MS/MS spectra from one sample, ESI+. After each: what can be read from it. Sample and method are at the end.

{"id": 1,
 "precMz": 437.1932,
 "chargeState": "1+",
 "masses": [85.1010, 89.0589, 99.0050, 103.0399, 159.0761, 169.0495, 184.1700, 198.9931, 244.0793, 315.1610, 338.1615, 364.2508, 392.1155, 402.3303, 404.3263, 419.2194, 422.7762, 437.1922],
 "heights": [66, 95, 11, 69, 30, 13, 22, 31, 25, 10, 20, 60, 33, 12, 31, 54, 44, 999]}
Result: Best ion formula, uncertain: C24H30NaO6+. This scan alone may not settle the call. It comes off at 273 s.

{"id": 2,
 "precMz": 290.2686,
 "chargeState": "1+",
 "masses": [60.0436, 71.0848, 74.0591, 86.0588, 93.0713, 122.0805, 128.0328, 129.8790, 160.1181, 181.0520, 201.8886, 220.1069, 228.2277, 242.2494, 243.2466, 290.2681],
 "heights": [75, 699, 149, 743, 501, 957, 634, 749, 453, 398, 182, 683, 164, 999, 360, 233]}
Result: Best ion formula, uncertain: C16H36NO3+. This scan alone may not settle the call. It comes off at 273 s.

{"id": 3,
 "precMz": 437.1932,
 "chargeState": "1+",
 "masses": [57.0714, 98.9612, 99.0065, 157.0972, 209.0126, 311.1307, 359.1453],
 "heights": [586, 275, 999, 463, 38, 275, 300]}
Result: Composition C24H30NaO6+; not identified further. This scan alone may not settle the call. It comes off at 274 s.

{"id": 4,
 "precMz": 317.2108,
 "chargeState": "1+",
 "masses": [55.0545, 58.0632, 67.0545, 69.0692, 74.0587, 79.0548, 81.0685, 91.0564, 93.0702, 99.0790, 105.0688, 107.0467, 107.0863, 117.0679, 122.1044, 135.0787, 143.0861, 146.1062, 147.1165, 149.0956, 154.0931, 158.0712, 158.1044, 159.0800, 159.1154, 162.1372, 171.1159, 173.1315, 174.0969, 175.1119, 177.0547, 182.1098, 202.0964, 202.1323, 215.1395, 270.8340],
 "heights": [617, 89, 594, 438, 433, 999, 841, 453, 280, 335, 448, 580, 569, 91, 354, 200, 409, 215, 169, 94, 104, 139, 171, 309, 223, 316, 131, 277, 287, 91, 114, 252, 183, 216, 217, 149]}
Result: Composition C20H29O3+; not identified further. It comes off at 272 s.

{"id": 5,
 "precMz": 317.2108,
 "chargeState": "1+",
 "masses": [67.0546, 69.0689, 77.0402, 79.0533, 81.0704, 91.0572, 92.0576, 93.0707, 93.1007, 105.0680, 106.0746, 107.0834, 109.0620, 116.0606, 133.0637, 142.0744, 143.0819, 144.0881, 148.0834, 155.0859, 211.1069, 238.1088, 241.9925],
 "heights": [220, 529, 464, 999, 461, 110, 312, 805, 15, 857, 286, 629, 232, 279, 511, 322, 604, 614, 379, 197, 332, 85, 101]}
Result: Likely formula C20H28O3 ([M+H]+, ion C20H29O3+). Some main peaks are unassigned, so the spectrum may be mixed. It comes off at 277 s.

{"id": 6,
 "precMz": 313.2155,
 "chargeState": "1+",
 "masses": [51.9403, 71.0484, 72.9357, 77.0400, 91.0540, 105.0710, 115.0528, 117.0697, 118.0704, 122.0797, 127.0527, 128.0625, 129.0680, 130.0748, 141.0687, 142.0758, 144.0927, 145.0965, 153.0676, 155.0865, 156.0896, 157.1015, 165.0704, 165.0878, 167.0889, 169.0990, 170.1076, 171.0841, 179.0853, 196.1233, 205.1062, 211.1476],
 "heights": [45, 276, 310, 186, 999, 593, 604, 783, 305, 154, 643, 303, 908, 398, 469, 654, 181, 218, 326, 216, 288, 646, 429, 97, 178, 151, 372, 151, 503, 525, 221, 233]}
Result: Best ion formula, uncertain: C21H29O2+. It comes off at 275 s.

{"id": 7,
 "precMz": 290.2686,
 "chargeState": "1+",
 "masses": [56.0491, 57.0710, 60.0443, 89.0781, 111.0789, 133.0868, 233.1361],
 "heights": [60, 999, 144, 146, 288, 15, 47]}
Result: Composition C16H36NO3+; not identified further. This scan alone may not settle the call. It comes off at 275 s.

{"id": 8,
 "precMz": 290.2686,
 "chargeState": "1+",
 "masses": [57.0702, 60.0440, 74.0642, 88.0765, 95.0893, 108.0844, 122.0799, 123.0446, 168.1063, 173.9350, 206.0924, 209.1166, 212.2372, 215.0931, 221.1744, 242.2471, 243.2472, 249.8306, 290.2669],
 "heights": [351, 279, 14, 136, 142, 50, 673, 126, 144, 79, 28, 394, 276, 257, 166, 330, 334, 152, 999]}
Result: Best ion formula, uncertain: C16H36NO3+. This scan alone may not settle the call. It comes off at 275 s.

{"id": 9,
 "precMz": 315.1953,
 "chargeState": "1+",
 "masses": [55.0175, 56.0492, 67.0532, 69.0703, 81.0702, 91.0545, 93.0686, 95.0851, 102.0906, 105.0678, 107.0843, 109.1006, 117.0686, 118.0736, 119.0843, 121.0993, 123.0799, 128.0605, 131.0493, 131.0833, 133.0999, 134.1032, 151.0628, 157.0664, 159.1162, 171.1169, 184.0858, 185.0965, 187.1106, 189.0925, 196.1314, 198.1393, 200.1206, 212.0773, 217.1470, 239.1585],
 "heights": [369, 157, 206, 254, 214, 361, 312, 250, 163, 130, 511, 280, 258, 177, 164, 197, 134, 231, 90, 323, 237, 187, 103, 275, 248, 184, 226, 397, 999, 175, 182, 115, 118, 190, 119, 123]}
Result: Composition C20H27O3+; not identified further. It comes off at 276 s.

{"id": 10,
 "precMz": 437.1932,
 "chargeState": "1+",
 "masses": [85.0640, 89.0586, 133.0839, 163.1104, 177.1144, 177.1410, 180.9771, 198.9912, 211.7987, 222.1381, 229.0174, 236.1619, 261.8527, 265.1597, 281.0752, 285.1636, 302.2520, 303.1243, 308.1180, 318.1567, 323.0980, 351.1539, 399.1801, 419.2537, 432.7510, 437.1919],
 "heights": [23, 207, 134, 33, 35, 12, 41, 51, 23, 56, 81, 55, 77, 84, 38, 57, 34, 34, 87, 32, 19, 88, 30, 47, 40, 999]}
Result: Best ion formula, uncertain: C24H30NaO6+. This scan alone may not settle the call. It comes off at 274 s.

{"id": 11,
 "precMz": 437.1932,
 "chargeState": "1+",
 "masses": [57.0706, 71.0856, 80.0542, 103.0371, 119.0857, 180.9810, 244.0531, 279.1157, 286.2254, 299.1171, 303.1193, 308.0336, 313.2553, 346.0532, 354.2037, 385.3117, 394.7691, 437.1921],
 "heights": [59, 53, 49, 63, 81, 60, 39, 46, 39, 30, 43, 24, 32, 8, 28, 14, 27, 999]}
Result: Best ion formula, uncertain: C24H30NaO6+. This scan alone may not settle the call. It comes off at 271 s.

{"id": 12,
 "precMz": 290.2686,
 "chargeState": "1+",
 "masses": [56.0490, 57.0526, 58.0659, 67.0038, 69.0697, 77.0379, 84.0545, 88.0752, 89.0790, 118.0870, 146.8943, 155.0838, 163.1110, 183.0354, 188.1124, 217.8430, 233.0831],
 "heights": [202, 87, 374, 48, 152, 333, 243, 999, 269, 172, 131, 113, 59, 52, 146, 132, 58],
 "label": ["C3H6N+", "", "C3H8N+", "", "C5H9+", "C6H5+", "", "C4H10NO+", "", "C5H12NO2+", "", "", "", "", "", "", ""]}
Result: Composition C16H36NO3+; not identified further. Confidence 0.92. It comes off at 274 s.
Possible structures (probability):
16-hydroxypalmitic acid, O=C(O)CCCCCCCCCCCCCCCO as [M+NH4]+, p=0.30
CCCOC(C)(C)CCOC(C)(C)CCOCCNC as [M+H]+, p=0.04
3-[2-hydroxydodecyl(methyl)amino]propane-1,2-diol, CCCCCCCCCCC(O)CN(C)CC(O)CO as [M+H]+, p=0.03
none of these, p=0.63

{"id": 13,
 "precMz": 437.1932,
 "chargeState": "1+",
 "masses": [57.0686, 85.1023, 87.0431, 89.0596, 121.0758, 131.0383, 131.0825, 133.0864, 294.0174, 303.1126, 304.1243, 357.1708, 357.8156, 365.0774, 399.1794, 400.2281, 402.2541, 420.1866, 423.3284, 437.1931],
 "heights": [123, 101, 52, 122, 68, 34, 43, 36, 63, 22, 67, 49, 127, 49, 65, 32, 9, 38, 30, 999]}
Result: Composition C24H30NaO6+; not identified further. This scan alone may not settle the call. It comes off at 276 s.

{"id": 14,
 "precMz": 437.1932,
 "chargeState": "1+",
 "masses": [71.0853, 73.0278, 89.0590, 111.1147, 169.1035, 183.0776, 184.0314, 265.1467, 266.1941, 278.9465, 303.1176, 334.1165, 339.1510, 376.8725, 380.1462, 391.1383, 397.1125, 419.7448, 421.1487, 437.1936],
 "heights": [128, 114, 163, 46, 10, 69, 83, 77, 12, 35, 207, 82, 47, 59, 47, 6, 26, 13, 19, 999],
 "label": ["C5H11+", "C3H5O2+", "", "", "", "C11H12NaO+", "", "", "", "", "", "C19H19NaO4+•", "", "", "", "", "", "", "", "C24H30NaO6+ (precursor)"]}
Result: Composition C24H30NaO6+; not identified further. This scan alone may not settle the call. Confidence 0.90. It comes off at 277 s.

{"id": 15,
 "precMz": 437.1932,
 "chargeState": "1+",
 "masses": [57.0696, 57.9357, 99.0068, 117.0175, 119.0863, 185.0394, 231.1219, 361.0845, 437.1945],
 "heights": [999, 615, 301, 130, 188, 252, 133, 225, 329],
 "label": ["C4H9+", "", "C4H3O3+", "C4H5O4+", "C9H11+", "", "C11H19O5+", "", "C24H30NaO6+ (precursor)"]}
Result: Best ion formula, uncertain: C24H30NaO6+. This scan alone may not settle the call. Confidence 0.70. It comes off at 270 s.
Possible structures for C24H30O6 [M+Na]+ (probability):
Eplerenone, COC(=O)C1CC2=CC(=O)CCC2(C)C23OC2CC2(C)C(CCC24CCC(=O)O4)C13, p=0.28
none of these, p=0.72

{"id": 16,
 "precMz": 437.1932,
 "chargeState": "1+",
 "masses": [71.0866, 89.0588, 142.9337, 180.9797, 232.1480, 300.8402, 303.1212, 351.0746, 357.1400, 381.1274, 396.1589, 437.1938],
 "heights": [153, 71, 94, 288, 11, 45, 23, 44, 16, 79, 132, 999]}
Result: Best ion formula, uncertain: C24H30NaO6+. This scan alone may not settle the call. It comes off at 272 s.

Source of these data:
Organism or sample type: Tunicata
Instrument: 6545 Q-TOF LC/MS
Preparation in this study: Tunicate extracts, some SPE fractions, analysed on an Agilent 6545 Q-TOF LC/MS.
Sample metadata: material: tunicate; method: Agilent 6545 Q-TOF LC/MS
Dataset: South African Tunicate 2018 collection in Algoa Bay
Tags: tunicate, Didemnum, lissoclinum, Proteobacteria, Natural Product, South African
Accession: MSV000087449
